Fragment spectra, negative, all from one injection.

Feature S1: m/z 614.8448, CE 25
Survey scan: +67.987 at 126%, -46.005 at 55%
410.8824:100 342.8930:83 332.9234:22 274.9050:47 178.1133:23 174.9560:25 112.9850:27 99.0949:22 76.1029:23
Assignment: Likely inorganic or metal-containing ion. (p = 0.80). tR 23.8 min.

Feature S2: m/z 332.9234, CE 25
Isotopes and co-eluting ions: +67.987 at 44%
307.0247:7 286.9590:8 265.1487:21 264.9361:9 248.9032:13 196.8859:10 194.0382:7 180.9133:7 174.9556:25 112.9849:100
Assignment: Likely inorganic or metal-containing ion. (p = 0.80). tR 23.8 min.

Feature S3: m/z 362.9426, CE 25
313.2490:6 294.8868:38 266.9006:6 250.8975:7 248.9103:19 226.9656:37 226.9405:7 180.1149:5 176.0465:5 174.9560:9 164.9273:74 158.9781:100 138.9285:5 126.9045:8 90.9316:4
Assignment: Likely inorganic or metal-containing ion. (p = 0.80) The spectrum may be mixed. tR 23.8 min.

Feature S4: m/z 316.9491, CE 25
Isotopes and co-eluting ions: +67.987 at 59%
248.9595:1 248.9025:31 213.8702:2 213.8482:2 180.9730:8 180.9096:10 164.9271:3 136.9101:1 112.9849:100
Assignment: Likely inorganic or metal-containing ion. (p = 0.80). tR 23.8 min.

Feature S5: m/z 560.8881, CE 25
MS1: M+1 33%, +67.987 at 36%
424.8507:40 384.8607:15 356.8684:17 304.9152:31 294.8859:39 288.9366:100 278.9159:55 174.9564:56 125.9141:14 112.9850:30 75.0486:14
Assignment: Likely inorganic or metal-containing ion. (p = 0.80). tR 23.8 min.

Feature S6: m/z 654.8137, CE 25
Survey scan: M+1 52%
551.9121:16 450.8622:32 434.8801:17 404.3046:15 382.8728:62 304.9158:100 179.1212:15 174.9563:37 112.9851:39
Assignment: Likely inorganic or metal-containing ion. (p = 0.80). tR 23.8 min.

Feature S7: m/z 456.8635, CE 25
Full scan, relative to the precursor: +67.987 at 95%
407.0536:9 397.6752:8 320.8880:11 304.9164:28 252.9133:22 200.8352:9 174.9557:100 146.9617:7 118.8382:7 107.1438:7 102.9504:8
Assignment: Likely inorganic or metal-containing ion. (p = 0.80). tR 23.8 min.

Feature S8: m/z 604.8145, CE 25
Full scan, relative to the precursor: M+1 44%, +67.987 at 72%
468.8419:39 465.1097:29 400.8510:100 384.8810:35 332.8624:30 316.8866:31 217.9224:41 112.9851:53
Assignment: Likely inorganic or metal-containing ion. (p = 0.80). tR 23.8 min.

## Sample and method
Organism: Homo sapiens
Mass spectrometer: ABI Sciex 6600 TripleTOF
Study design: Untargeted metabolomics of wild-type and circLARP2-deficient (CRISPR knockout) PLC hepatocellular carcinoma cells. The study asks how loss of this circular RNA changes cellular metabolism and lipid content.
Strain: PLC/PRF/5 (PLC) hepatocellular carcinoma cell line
Material: Cultured cells
Genotype: circLARP2 knockout
Sample: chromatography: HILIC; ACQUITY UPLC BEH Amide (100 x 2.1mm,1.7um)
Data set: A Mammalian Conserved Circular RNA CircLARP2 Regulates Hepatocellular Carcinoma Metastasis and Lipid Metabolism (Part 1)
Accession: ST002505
